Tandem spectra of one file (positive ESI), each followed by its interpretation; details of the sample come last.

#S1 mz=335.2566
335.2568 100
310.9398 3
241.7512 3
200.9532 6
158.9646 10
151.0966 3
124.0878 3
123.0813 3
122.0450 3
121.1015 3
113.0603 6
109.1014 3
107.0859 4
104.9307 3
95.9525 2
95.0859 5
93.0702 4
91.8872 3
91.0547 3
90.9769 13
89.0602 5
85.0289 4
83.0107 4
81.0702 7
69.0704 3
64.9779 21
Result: Best ion formula, uncertain: C19H36NaO3+. This scan alone may not settle the call. Elutes at 6.2 min.

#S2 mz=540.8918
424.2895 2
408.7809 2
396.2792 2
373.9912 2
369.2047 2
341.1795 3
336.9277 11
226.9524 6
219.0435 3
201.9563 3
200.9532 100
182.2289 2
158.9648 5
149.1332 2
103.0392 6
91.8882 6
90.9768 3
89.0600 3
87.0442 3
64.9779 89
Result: Reads as inorganic or metal-containing ion. Elutes at 6.2 min.

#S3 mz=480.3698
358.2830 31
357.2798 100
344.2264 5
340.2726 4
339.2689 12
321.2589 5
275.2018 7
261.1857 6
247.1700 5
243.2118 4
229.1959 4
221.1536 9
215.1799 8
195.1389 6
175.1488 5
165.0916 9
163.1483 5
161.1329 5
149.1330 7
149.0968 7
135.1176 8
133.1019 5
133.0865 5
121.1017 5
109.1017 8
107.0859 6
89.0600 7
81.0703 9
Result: Best ion formula, uncertain: C28H50NO5+. Much of the strong signal is not assigned to this ion. Elutes at 6.2 min.

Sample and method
Sample origin: Homo sapiens
Mass spectrometer: Q Exactive
Study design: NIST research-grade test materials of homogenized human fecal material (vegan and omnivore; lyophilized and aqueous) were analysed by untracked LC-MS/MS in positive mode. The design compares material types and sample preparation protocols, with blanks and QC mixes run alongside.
Sample metadata: treatment: vegan diet; material: feces; extract: methanol-water (1:1); method: Q Exactive, C18 reverse phase, positive mode; material form: lyophilized
Title: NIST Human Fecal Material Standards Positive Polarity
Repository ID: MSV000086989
